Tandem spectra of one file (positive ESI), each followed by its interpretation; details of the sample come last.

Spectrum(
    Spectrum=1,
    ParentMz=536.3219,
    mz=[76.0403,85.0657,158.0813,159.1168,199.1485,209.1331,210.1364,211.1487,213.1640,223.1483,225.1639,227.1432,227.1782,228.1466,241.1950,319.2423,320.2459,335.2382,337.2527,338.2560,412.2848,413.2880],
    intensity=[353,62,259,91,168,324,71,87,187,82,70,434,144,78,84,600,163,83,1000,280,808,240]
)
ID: Low-mass fragments fit 159.1168 C12H15+, 85.0657 C5H9O+, 76.0403 C2H6NO2+. Formula: undetermined. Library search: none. It comes off at 8.5 min.

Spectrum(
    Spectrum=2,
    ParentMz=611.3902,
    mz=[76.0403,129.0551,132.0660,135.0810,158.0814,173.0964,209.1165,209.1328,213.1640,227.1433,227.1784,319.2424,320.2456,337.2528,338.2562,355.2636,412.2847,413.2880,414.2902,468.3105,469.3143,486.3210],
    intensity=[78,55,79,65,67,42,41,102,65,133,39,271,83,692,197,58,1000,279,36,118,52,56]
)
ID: Likely formula C32H51NO9 ([M+NH4]+, ion C32H55N2O9+). Likely class: Steroids and steroid derivatives. It comes off at 8.5 min.
Assigned peaks: 76.0403 = C2H6NO2+ | 129.0551 = C6H9O3+ | 132.0660 = C5H10NO3+ | 135.0810 = C9H11O+ | 158.0814 = C7H12NO3+ | 173.0964 = C12H13O+ | 209.1328 = C16H17+ | 213.1640 = C16H21+ | 227.1433 = C16H19O+ | 319.2424 = C24H31+ | 355.2636 = C24H35O2+ | 412.2847 = C23H40O6+•

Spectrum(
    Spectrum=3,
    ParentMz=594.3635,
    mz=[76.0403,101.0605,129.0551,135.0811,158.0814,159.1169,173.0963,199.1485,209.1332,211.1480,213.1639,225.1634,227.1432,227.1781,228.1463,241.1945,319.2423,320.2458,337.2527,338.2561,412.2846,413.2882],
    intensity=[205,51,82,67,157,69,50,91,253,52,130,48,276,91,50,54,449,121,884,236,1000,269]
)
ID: Likely formula C32H51NO9 ([M+H]+, ion C32H52NO9+). It comes off at 8.5 min.
Assigned peaks: 76.0403 = C2H6NO2+ | 101.0605 = C5H9O2+ | 129.0551 = C6H9O3+ | 135.0811 = C9H11O+ | 158.0814 = C7H12NO3+ | 159.1169 = C12H15+ | 173.0963 = C12H13O+ | 199.1485 = C15H19+ | 209.1332 = C16H17+ | 211.1480 = C16H19+ | 213.1639 = C16H21+ | 227.1432 = C16H19O+ | 319.2423 = C24H31+ | 337.2527 = C24H33O+ | 412.2846 = C26H38NO3+

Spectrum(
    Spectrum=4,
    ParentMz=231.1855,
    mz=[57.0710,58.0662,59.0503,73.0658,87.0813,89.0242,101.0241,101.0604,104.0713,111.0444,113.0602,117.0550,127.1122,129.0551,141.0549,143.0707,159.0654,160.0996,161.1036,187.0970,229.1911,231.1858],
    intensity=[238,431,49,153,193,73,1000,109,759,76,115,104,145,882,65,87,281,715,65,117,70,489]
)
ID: Formula: undetermined. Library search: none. It comes off at 8.6 min.

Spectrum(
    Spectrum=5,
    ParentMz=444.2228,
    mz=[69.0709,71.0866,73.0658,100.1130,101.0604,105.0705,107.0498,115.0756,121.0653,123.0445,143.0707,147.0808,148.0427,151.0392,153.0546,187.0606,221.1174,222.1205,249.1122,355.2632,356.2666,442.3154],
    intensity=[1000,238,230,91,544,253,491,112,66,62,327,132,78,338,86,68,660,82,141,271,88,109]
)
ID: Tentative composition C21H34NO9+. Another ion of the same compound would help confirm this. It comes off at 8.6 min.
Assigned peaks: 69.0709 = C5H9+ | 71.0866 = C5H11+ | 73.0658 = C4H9O+ | 101.0604 = C5H9O2+ | 105.0705 = C8H9+ | 107.0498 = C7H7O+ | 115.0756 = C6H11O2+ | 121.0653 = C8H9O+ | 123.0445 = C7H7O2+ | 147.0808 = C10H11O+ | 151.0392 = C8H7O3+ | 153.0546 = C8H9O3+ | 187.0606 = C8H11O5+ | 221.1174 = C13H17O3+ | 249.1122 = C14H17O4+

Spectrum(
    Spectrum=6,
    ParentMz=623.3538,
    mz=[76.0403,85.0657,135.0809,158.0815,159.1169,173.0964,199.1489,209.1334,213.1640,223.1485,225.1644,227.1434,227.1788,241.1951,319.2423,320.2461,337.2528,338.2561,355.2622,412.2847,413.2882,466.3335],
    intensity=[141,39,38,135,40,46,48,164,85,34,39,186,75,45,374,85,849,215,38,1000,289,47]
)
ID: Low-mass fragments fit 158.0815 C7H12NO3+. Ranked ion formulas (unconfirmed): C32H51N2O10+ (91% of fragment height). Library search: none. It comes off at 8.5 min.

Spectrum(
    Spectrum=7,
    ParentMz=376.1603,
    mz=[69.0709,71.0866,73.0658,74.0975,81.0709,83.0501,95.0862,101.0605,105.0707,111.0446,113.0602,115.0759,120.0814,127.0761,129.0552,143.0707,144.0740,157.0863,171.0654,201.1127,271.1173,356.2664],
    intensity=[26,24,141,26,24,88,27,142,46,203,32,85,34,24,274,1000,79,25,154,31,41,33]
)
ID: Ranked ion formulas (unconfirmed): C16H26NO9+ (74% of fragment height). Top candidate: [M+NH4]+ of C16H22O9. Under C16H26NO9+: peaks explained: 171.0654 C8H11O4+, 129.0552 C6H9O3+, 115.0759 C6H11O2+, 111.0446 C6H7O2+, 105.0707 C8H9+, 101.0605 C5H9O2+, 83.0501 C5H7O+, 73.0658 C4H9O+. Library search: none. It comes off at 8.5 min.

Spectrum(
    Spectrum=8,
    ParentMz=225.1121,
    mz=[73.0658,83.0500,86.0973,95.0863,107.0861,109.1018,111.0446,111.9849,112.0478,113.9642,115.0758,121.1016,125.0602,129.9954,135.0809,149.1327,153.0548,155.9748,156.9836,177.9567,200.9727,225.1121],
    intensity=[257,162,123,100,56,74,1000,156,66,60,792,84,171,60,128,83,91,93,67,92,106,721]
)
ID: Low-mass fragments fit 149.1327 C11H17+, 135.0809 C9H11O+, 125.0602 C7H9O2+, 121.1016 C9H13+, 115.0758 C6H11O2+, 111.0446 C6H7O2+, 109.1018 C8H13+, 107.0861 C8H11+, 95.0863 C7H11+, 86.0973 C5H12N+, 83.0500 C5H7O+. Formula: undetermined. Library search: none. It comes off at 8.5 min.

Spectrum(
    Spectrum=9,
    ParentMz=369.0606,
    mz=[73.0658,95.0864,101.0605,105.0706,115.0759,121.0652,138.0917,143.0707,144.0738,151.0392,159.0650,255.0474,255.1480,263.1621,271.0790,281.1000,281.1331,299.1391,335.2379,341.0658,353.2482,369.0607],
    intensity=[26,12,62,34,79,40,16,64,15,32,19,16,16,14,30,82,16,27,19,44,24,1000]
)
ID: Low-mass fragments fit 138.0917 C8H12NO+, 121.0652 C8H9O+, 115.0759 C6H11O2+, 105.0706 C8H9+, 101.0605 C5H9O2+, 95.0864 C7H11+. Formula: undetermined. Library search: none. It comes off at 8.6 min.

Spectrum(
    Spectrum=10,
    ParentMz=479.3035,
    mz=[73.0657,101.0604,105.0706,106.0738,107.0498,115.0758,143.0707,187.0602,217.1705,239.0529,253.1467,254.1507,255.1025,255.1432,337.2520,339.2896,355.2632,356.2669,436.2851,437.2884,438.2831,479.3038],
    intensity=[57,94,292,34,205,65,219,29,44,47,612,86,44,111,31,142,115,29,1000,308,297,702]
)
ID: Low-mass fragments fit 115.0758 C6H11O2+, 107.0498 C7H7O+, 105.0706 C8H9+, 101.0604 C5H9O2+, 73.0657 C4H9O+. Formula: undetermined. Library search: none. It comes off at 8.6 min.

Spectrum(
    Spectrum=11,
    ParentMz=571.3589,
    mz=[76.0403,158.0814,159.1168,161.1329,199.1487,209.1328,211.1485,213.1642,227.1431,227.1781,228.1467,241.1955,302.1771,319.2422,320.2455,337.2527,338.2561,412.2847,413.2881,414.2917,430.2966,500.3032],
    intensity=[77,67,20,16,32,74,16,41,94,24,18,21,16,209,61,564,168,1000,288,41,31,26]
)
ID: Tentative composition C29H51N2O9+. It comes off at 8.5 min.

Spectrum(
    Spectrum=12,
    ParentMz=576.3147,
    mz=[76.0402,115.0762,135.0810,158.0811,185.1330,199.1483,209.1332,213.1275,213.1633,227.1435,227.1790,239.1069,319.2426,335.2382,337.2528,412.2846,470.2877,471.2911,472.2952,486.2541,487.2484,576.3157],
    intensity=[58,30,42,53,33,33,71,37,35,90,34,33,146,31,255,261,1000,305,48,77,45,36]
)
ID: Tentative composition C29H47NNaO9+. Another ion of the same compound would help confirm this. It comes off at 8.5 min.
Assigned peaks: 76.0402 = C2H6NO2+ | 135.0810 = C9H11O+ | 158.0811 = C7H12NO3+ | 209.1332 = C16H17+ | 227.1435 = C16H19O+ | 470.2877 = C26H41NNaO5+ | 576.3157 = C29H47NNaO9+ (precursor)

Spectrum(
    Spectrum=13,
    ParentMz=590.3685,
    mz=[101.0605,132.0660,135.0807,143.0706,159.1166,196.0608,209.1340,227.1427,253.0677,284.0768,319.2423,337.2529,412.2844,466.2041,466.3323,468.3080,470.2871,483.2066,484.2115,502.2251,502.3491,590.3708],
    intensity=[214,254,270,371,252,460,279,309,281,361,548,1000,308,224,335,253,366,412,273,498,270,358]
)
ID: Likely formula C33H51NO8 ([M+H]+, ion C33H52NO8+). This scan alone may not settle the call. It comes off at 8.5 min.
Assigned peaks: 101.0605 = C5H9O2+ | 132.0660 = C5H10NO3+ | 135.0807 = C9H11O+ | 159.1166 = C12H15+ | 196.0608 = C9H10NO4+ | 209.1340 = C16H17+ | 284.0768 = C12H14NO7+ | 319.2423 = C24H31+ | 337.2529 = C24H33O+ | 412.2844 = C26H38NO3+ | 466.3323 = C30H44NO3+ | 468.3080 = C26H44O7+• | 470.2871 = C25H42O8+• | 590.3708 = C33H52NO8+ (precursor)

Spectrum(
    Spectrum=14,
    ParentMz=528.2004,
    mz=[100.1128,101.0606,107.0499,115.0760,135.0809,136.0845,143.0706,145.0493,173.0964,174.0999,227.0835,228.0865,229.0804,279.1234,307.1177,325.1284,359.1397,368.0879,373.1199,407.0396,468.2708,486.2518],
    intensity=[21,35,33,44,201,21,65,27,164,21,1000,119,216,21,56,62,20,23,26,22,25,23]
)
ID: Low-mass fragments fit 135.0809 C9H11O+. Ranked ion formulas (unconfirmed): C23H34N3O9S+ (91% of fragment height). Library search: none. It comes off at 8.5 min.

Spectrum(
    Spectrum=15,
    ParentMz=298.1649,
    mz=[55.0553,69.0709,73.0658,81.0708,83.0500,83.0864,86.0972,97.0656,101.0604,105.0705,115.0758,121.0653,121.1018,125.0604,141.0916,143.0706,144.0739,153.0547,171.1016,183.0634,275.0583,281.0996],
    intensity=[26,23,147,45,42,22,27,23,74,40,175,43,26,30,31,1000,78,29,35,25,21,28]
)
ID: Likely formula C15H20O5 ([M+NH4]+, ion C15H24NO5+). It comes off at 8.5 min.
Assigned peaks: 73.0658 = C4H9O+ | 81.0708 = C6H9+ | 83.0500 = C5H7O+ | 101.0604 = C5H9O2+ | 105.0705 = C8H9+ | 115.0758 = C6H11O2+ | 121.0653 = C8H9O+

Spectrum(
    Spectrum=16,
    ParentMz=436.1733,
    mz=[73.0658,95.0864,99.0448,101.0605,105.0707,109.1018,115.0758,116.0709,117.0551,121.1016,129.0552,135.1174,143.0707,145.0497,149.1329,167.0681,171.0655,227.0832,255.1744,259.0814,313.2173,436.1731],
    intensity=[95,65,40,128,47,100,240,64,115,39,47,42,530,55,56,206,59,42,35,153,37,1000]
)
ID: Low-mass fragments fit 149.1329 C11H17+, 135.1174 C10H15+, 129.0552 C6H9O3+, 121.1016 C9H13+, 117.0551 C5H9O3+, 116.0709 C5H10NO2+, 115.0758 C6H11O2+, 109.1018 C8H13+, 105.0707 C8H9+, 101.0605 C5H9O2+, 99.0448 C5H7O2+, 95.0864 C7H11+. Ranked ion formulas (unconfirmed): C23H27NNaO6+ (92% of fragment height). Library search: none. It comes off at 8.6 min.

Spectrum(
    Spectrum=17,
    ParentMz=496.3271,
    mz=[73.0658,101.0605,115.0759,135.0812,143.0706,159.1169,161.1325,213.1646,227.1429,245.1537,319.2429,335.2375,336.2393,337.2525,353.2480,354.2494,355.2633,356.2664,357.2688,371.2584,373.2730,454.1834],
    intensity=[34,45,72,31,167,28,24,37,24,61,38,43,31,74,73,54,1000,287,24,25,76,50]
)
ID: Likely formula C27H42O7 ([M+NH4]+, ion C27H46NO7+). This scan alone may not settle the call. It comes off at 8.4 min.
Assigned peaks: 101.0605 = C5H9O2+ | 115.0759 = C6H11O2+ | 245.1537 = C16H21O2+ | 335.2375 = C24H31O+ | 337.2525 = C24H33O+ | 353.2480 = C24H33O2+ | 354.2494 = C16H36NO7+ | 355.2633 = C24H35O2+

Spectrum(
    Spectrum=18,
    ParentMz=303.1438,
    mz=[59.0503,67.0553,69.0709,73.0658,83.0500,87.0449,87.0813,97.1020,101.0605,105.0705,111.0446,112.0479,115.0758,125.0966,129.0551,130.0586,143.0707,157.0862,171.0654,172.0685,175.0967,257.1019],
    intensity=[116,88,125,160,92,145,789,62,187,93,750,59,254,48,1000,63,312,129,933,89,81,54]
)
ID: Tentative composition C14H23O7+. Another ion of the same compound would help confirm this. It comes off at 8.5 min.
Assigned peaks: 59.0503 = C3H7O+ | 67.0553 = C5H7+ | 69.0709 = C5H9+ | 73.0658 = C4H9O+ | 83.0500 = C5H7O+ | 87.0449 = C4H7O2+ | 87.0813 = C5H11O+ | 97.1020 = C7H13+ | 101.0605 = C5H9O2+ | 105.0705 = C8H9+ | 111.0446 = C6H7O2+ | 115.0758 = C6H11O2+ | 125.0966 = C8H13O+ | 129.0551 = C6H9O3+ | 157.0862 = C8H13O3+ | 171.0654 = C8H11O4+ | 175.0967 = C8H15O4+ | 257.1019 = C12H17O6+ loss of C2H6O

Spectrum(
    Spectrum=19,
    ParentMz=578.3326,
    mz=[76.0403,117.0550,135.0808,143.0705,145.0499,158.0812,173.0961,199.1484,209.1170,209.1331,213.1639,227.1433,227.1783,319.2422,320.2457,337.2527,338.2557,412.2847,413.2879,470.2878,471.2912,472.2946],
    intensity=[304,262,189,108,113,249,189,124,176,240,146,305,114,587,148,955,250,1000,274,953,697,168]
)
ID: Low-mass fragments fit 135.0808 C9H11O+, 117.0550 C5H9O3+. Formula: undetermined. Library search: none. It comes off at 8.5 min.

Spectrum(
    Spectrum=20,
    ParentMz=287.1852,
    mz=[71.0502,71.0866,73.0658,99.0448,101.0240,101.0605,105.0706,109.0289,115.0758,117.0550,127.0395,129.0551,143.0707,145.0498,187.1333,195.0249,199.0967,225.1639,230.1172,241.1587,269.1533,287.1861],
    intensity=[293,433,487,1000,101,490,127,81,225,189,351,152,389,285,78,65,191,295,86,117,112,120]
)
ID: Low-mass fragments fit 129.0551 C6H9O3+, 127.0395 C6H7O3+, 117.0550 C5H9O3+, 115.0758 C6H11O2+, 105.0706 C8H9+, 101.0605 C5H9O2+, 101.0240 C4H5O3+, 99.0448 C5H7O2+. Formula: undetermined. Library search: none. It comes off at 8.5 min.

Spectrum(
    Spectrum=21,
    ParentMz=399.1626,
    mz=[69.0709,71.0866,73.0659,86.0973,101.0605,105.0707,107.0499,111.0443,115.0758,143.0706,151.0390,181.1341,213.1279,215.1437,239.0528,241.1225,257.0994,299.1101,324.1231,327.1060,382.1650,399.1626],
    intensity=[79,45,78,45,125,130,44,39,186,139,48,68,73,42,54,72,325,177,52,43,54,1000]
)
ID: Low-mass fragments fit 115.0758 C6H11O2+, 111.0443 C6H7O2+, 107.0499 C7H7O+, 105.0707 C8H9+, 101.0605 C5H9O2+, 86.0973 C5H12N+. Formula: undetermined. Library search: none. It comes off at 8.5 min.

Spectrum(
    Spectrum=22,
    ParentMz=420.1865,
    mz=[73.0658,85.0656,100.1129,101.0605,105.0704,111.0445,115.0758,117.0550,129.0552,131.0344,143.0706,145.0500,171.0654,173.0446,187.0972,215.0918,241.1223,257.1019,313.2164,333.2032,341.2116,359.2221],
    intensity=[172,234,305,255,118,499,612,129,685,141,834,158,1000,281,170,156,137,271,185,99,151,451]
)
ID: Tentative composition C18H30NO10+. It comes off at 8.5 min.
Assigned peaks: 73.0658 = C4H9O+ | 85.0656 = C5H9O+ | 101.0605 = C5H9O2+ | 105.0704 = C8H9+ | 111.0445 = C6H7O2+ | 115.0758 = C6H11O2+ | 117.0550 = C5H9O3+ | 129.0552 = C6H9O3+ | 131.0344 = C5H7O4+ | 145.0500 = C6H9O4+ | 171.0654 = C8H11O4+ | 173.0446 = C7H9O5+ | 187.0972 = C9H15O4+ | 215.0918 = C10H15O5+ | 241.1223 = C16H17O2+ | 257.1019 = C12H17O6+

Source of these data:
Organism: Fusarium fujikuroi
Mass spectrometer: Q Exactive
This injection: treatment: conditioned medium of R. solanacearum GMI1000 (ralsolamycin producer); medium: high-nitrogen ICI medium (60 mM NH4NO3); material: culture extract
Title: Fusarium
MassIVE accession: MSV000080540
